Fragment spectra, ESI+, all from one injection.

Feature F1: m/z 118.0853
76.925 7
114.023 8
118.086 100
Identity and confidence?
Tentative composition C5H12NO2+. This scan alone may not settle the call. tR 8.5 min.

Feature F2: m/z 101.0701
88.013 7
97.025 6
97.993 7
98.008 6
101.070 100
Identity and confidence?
Tentative composition C4H9N2O+. This scan alone may not settle the call. tR 8.6 min.

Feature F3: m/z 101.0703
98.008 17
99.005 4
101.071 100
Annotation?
The ion is C4H9N2O+. This scan alone may not settle the call. tR 8.7 min.

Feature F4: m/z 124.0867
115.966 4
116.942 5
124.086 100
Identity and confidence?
Tentative composition C6H10N3+. This scan alone may not settle the call. tR 8.8 min.

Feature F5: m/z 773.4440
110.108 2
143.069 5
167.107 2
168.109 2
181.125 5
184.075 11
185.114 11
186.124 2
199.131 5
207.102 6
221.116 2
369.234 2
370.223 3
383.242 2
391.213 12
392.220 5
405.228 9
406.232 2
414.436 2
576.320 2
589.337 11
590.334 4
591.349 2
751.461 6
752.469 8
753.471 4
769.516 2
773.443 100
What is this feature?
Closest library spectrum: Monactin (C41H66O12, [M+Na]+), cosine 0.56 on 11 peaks; too weak to name it. tR 8.9 min.

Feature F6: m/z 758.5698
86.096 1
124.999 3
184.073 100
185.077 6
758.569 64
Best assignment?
A weak lead: PC 34:2, C42H80NO8P, [M+H]+. tR 8.9 min.

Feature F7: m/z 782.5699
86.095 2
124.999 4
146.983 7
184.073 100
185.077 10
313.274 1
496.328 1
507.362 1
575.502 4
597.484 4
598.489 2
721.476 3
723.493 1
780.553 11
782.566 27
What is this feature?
Tentative composition C44H81NO8P+. Class: Glycerophospholipids. tR 8.9 min.

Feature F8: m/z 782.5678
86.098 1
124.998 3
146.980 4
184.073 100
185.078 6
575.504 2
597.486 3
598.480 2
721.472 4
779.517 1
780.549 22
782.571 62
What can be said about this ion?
Tentative composition C44H81NO8P+. Class: Glycerophospholipids. tR 8.9 min.

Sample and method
Organism: Mus musculus
Mass spectrometer: maXis
Dataset: CalTech murine model autism study
